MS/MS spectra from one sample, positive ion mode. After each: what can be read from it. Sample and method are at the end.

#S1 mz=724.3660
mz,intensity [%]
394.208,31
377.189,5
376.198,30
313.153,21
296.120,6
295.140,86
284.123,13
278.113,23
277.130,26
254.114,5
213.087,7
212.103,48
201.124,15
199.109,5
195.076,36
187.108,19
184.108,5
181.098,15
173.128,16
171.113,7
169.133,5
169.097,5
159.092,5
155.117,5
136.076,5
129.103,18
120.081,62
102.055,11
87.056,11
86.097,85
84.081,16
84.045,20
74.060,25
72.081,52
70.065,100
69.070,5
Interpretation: By mass alone: 171.113 C8H15N2O2+, 136.076 C8H10NO+, 129.103 C6H13N2O+, 120.081 C8H10N+, 102.055 C4H8NO2+, 87.056 C3H7N2O+, 86.097 C5H12N+, 84.081 C5H10N+, 84.045 C4H6NO+, 74.060 C3H8NO+, 72.081 C4H10N+, 70.065 C4H8N+. Often a marker: 120.081 (phenylalanine immonium), 86.097 (leucine or isoleucine immonium), 84.081 (lysine or pipecolate immonium); isomers are possible. Formula: undetermined. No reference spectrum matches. Retention 2.1 min.

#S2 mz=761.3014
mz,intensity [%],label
475.172,13,C23H27N2O9+
300.142,10,
299.139,100,C17H19N2O3+
271.144,3,
241.134,4,C15H17N2O+
184.073,2,
Interpretation: Best ion formula, uncertain: C39H45N4O12+. (p = 0.62). Retention 2.2 min.
Ranked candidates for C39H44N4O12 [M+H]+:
  Bilirubin glucuronide, C=CC1=C(C)C(=Cc2[nH]c(Cc3[nH]c(C=C4NC(=O)C(C)=C4C=C)c(C)c3CCC(=O)O)c(CCC(=O)OC3OC(C(=O)O)C(O)C(O)C3O)c2C)NC1=O 30%
  mono(glucosyluronic acid)bilirubin, C=CC1=C(C)C(=Cc2[nH]c(Cc3[nH]c(C=C4NC(=O)C(C)=C4C=C)c(C)c3CCC(=O)OC3OC(C(=O)O)C(O)C(O)C3O)c(CCC(=O)O)c2C)NC1=O 15%
  other 55%

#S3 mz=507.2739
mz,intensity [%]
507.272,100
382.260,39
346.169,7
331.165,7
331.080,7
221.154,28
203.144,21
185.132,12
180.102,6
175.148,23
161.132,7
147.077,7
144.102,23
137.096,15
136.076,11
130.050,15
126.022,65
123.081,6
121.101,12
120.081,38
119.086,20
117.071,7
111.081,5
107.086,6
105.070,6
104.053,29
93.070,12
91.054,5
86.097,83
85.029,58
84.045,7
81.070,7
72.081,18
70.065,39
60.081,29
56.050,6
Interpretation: By mass alone: 161.132 C12H17+, 147.077 C5H11N2O3+, 144.102 C7H14NO2+, 137.096 C9H13O+, 136.076 C8H10NO+, 130.050 C5H8NO3+, 123.081 C8H11O+, 121.101 C9H13+, 120.081 C8H10N+, 119.086 C9H11+, 117.071 C9H9+, 111.081 C7H11O+, 107.086 C8H11+, 105.070 C8H9+, 93.070 C7H9+, 91.054 C7H7+, 86.097 C5H12N+, 85.029 C4H5O2+, 84.045 C4H6NO+, 81.070 C6H9+, 72.081 C4H10N+, 70.065 C4H8N+, 60.081 C3H10N+, 56.050 C3H6N+. Often a marker: 120.081 (phenylalanine immonium), 86.097 (leucine or isoleucine immonium), 85.029 (the acylcarnitine marker); isomers are possible. Formula candidates: C23H43N2O8S+ (score 0.11, explains 100%). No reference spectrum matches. Retention 2.1 min.

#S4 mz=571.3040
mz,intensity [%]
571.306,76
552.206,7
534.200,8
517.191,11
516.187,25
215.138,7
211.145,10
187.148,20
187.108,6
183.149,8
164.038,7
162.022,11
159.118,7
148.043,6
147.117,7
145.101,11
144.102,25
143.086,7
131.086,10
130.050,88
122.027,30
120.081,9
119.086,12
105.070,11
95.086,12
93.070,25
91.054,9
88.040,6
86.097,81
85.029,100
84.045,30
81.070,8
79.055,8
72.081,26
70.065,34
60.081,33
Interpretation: By mass alone: 159.118 C12H15+, 147.117 C11H15+, 145.101 C11H13+, 144.102 C7H14NO2+, 143.086 C11H11+, 131.086 C10H11+, 130.050 C5H8NO3+, 120.081 C8H10N+, 119.086 C9H11+, 105.070 C8H9+, 95.086 C7H11+, 93.070 C7H9+, 91.054 C7H7+, 88.040 C3H6NO2+, 86.097 C5H12N+, 85.029 C4H5O2+, 84.045 C4H6NO+, 81.070 C6H9+, 79.055 C6H7+, 72.081 C4H10N+, 70.065 C4H8N+, 60.081 C3H10N+. Often a marker: 86.097 (leucine or isoleucine immonium), 85.029 (the acylcarnitine marker), 84.045 (glutamate or glutamine fragment); isomers are possible. Formula candidates: C28H47N2O8S+ (score 0.26, explains 92%). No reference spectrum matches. Retention 2.1 min.

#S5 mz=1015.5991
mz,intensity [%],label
498.286,6,
480.278,20,
464.283,15,
463.271,15,
462.268,100,
338.256,7,
337.253,46,C24H33O+
319.242,22,C24H31+
241.195,4,
241.159,3,
227.179,7,C17H23+
227.143,16,C16H19O+
213.164,9,C16H21+
211.149,4,C16H19+
209.133,15,C16H17+
208.064,12,C13H8N2O+•
201.164,4,
199.148,8,C15H19+
185.132,5,C14H17+
161.133,4,
159.117,9,C12H15+
145.101,4,C11H13+
136.076,5,C8H10NO+
133.101,3,
129.102,7,C6H13N2O+
126.022,50,
121.101,4,
120.081,7,C8H10N+
110.071,4,
107.086,4,
86.097,20,C5H12N+
84.081,7,C5H10N+
84.045,5,C4H6NO+
81.070,4,
72.081,10,C4H10N+
70.066,16,C4H8N+
Interpretation: Likely formula C28H40N4O4 ([2M+Na]+, ion C56H80N8NaO8+). Another ion of the same compound would help confirm this. (p = 0.71). Retention 2.1 min.

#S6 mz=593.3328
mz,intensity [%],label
593.334,18,C33H45N4O6+ precursor
469.256,6,
468.249,11,C26H34N3O5+
345.176,11,
344.173,100,C19H24N2O4+•
343.166,42,C19H23N2O4+
285.159,7,C17H21N2O2+
271.144,3,
180.102,2,
164.071,2,
Interpretation: Likely formula C33H44N4O6 ([M+H]+, ion C33H45N4O6+). Likely class: Tetrapyrroles and derivatives. (p = 0.74). Retention 2.1 min.
Ranked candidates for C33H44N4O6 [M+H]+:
  CCC1=C(C)C(Cc2[nH]c(C=C3N=C(CC4NC(=O)C(C)C4CC)C(C)=C3CCC(=O)O)c(CCC(=O)O)c2C)NC1=O (in silico) 16%
  other 84%

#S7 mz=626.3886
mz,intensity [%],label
626.387,10,C29H52N7O8+ precursor
438.272,8,C21H36N5O5+
410.275,11,C19H40NO8+
325.186,32,
297.192,39,
249.125,3,
229.154,7,C11H21N2O3+
227.175,2,
217.081,3,
215.139,3,
212.103,60,C9H14N3O3+
211.146,4,
199.180,8,C11H23N2O+
183.149,8,C10H19N2O+
180.102,3,
173.130,2,
171.113,2,
169.098,3,
166.086,2,
155.081,22,C7H11N2O2+
136.076,11,C8H10NO+
129.102,11,C6H13N2O+
127.087,4,C6H11N2O+
120.081,39,C8H10N+
110.071,4,
104.053,4,
102.055,4,C4H8NO2+
101.071,4,
87.100,7,
86.097,100,C5H12N+
84.081,11,C5H10N+
84.045,9,C4H6NO+
74.060,3,
72.081,27,C4H10N+
71.069,3,
70.065,81,C4H8N+
Interpretation: Tentatively CCC(C)C(NC(=O)CNC(=O)C(CC(C)C)NC(=O)C1CCCN1)C(=O)NC(C(=O)NCC(=O)NCC(=O)O)C(C)CC or a related isomer (C29H51N7O8, [M+H]+). Likely class: Polypeptides. (p = 0.51). Retention 2.0 min.

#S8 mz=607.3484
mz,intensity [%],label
607.351,16,C34H47N4O6+ precursor
483.272,6,
482.273,7,
431.319,2,
430.315,4,
359.191,14,
358.188,100,C20H26N2O4+•
357.182,51,C20H25N2O4+
303.169,14,C17H23N2O3+
299.175,5,C18H23N2O2+
285.160,5,C17H21N2O2+
180.102,38,C10H14NO2+
164.071,3,
86.097,4,
85.028,4,
Interpretation: Best ion formula, uncertain: C34H47N4O6+. (p = 0.69). Retention 2.1 min.
Ranked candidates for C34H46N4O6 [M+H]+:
  CCC1=C(C)C(Cc2[nH]c(C=C3N=C(CC4NC(=O)C(C)C4CC)C(C)=C3CCC(=O)O)c(CCC(=O)OC)c2C)NC1=O (in silico) 14%
  CCC1=C(C)C(Cc2[nH]c(C=C3N=C(CC4NC(=O)C(C)C4CC)C(C)=C3CCC(=O)OC)c(CCC(=O)O)c2C)NC1=O (in silico) 3%
  other 83%

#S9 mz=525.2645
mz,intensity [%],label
525.264,100,C21H38N6NaO8+ precursor
508.241,10,
507.256,14,C21H36N6NaO7+ (H2O lost)
454.226,15,C18H33N5NaO7+ (C3H5NO lost)
436.215,8,C18H31N5NaO6+ (C3H7NO2 lost)
341.146,15,C14H21N4O6+
339.085,8,
323.133,9,C12H20N4NaO5+
283.758,9,
219.096,7,
177.970,7,
136.077,10,C8H10NO+
127.937,7,
120.081,8,C8H10N+
84.081,8,C5H10N+
70.066,48,C4H8N+
59.990,7,
56.050,7,C3H6N+
Interpretation: Likely formula C21H38N6O8 ([M+Na]+, ion C21H38N6NaO8+). Another ion of the same compound would help confirm this. (p = 0.74). Retention 1.0 min.

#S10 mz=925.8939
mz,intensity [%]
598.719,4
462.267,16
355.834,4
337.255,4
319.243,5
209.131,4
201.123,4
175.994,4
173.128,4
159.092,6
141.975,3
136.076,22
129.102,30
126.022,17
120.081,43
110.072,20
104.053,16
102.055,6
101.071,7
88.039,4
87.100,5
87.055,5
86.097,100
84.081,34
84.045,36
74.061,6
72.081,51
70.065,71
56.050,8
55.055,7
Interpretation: By mass alone: 159.092 C10H11N2+, 136.076 C8H10NO+, 120.081 C8H10N+, 102.055 C4H8NO2+, 101.071 C4H9N2O+, 87.055 C3H7N2O+, 86.097 C5H12N+, 84.081 C5H10N+, 84.045 C4H6NO+, 74.061 C3H8NO+, 72.081 C4H10N+, 70.065 C4H8N+, 56.050 C3H6N+, 55.055 C4H7+. Often a marker: 136.076 (tyrosine immonium), 120.081 (phenylalanine immonium), 86.097 (leucine or isoleucine immonium); isomers are possible. Formula: undetermined. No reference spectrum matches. Retention 2.1 min.

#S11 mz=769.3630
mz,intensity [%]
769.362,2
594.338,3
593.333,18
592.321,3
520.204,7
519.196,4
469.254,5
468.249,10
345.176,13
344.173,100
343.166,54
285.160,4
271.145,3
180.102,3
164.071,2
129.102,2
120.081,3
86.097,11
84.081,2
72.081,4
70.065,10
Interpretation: Precursor loses C6H8O6 to 593.333. By mass alone: 86.097 C5H12N+, 70.065 C4H8N+. Formula: undetermined. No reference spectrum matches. Retention 2.1 min.

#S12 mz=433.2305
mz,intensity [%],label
354.945,6,
271.090,11,C6H15N4O8+
229.118,9,C10H17N2O4+
219.135,7,C9H19N2O4+
205.119,29,C8H17N2O4+
201.124,11,C9H17N2O3+
187.107,9,C8H15N2O3+
183.112,6,
179.902,5,
169.098,5,C8H13N2O2+
159.112,8,C7H15N2O2+
133.061,6,C4H9N2O3+
132.102,8,C6H14NO2+
130.087,6,C6H12NO2+
129.102,9,C6H13N2O+
127.086,5,C6H11N2O+
126.055,6,C6H8NO2+
118.086,10,C5H12NO2+
104.053,5,
102.055,6,C4H8NO2+
101.070,6,C4H9N2O+
86.097,100,C5H12N+
84.081,21,C5H10N+
84.045,7,C4H6NO+
74.060,7,C3H8NO+
72.081,39,C4H10N+
70.066,50,C4H8N+
60.045,4,C2H6NO+
56.050,7,C3H6N+
53.982,4,
Interpretation: Likely formula C18H32N4O8 ([M+H]+, ion C18H33N4O8+). (p = 0.74). Retention 1.3 min.

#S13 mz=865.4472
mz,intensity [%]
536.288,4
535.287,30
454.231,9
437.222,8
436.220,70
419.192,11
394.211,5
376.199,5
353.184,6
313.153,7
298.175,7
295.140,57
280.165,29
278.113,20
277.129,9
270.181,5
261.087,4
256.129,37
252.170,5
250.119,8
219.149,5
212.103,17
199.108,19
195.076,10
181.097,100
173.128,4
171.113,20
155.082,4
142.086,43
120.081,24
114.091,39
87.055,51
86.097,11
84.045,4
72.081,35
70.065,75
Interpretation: By mass alone: 171.113 C8H15N2O2+, 142.086 C7H12NO2+, 120.081 C8H10N+, 114.091 C6H12NO+, 87.055 C3H7N2O+, 86.097 C5H12N+, 72.081 C4H10N+, 70.065 C4H8N+. Often a marker: 120.081 (phenylalanine immonium), 70.065 (proline immonium); isomers are possible. Formula: undetermined. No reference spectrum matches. Retention 2.2 min.

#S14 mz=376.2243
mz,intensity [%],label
376.225,6,C20H30N3O4+ precursor
341.176,3,
264.143,3,
263.139,43,C14H19N2O3+
257.102,3,
245.129,2,
245.097,3,
229.155,12,C11H21N2O3+
217.136,7,
215.140,2,
211.144,7,C11H19N2O2+
183.149,10,C10H19N2O+
173.096,2,
166.087,3,
132.102,5,C6H14NO2+
123.081,2,
121.065,7,C8H9O+
120.081,13,C8H10N+
114.055,2,
105.056,2,
104.053,100,
87.100,2,
86.097,32,C5H12N+
86.060,2,
72.081,3,
70.065,68,C4H8N+
61.011,4,
56.050,16,C3H6N+
Interpretation: Likely formula C20H29N3O4 ([M+H]+, ion C20H30N3O4+). (p = 0.73). Retention 2.0 min.

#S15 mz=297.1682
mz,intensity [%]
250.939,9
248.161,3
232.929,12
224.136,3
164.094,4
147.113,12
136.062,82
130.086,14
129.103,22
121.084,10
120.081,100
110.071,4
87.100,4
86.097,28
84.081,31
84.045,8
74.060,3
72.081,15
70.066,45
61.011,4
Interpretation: By mass alone: 147.113 C6H15N2O2+, 136.062 C5H6N5+, 130.086 C6H12NO2+, 129.103 C6H13N2O+, 120.081 C8H10N+, 86.097 C5H12N+, 84.081 C5H10N+, 84.045 C4H6NO+, 72.081 C4H10N+, 70.066 C4H8N+. Often a marker: 136.062 (protonated adenine), 120.081 (phenylalanine immonium), 86.097 (leucine or isoleucine immonium); isomers are possible. Formula: undetermined. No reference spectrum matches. Retention 1.1 min.

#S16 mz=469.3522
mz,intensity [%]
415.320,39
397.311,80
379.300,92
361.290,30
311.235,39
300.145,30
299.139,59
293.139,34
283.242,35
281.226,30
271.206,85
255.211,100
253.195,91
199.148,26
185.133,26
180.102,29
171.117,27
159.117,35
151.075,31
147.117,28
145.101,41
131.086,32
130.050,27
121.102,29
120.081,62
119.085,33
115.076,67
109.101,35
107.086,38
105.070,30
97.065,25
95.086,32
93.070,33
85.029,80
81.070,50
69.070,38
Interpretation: Precursor loses 3 H2O to 415.320. By mass alone: 171.117 C13H15+, 159.117 C12H15+, 147.117 C11H15+, 145.101 C11H13+, 131.086 C10H11+, 130.050 C5H8NO3+, 121.102 C9H13+, 120.081 C8H10N+, 119.085 C9H11+, 115.076 C6H11O2+, 109.101 C8H13+, 107.086 C8H11+, 105.070 C8H9+, 97.065 C6H9O+, 95.086 C7H11+, 93.070 C7H9+, 85.029 C4H5O2+, 81.070 C6H9+, 69.070 C5H9+. Often a marker: 120.081 (phenylalanine immonium); isomers are possible. Formula candidates: C27H49O6+ (score 0.43, explains 71%). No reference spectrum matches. Retention 2.2 min.
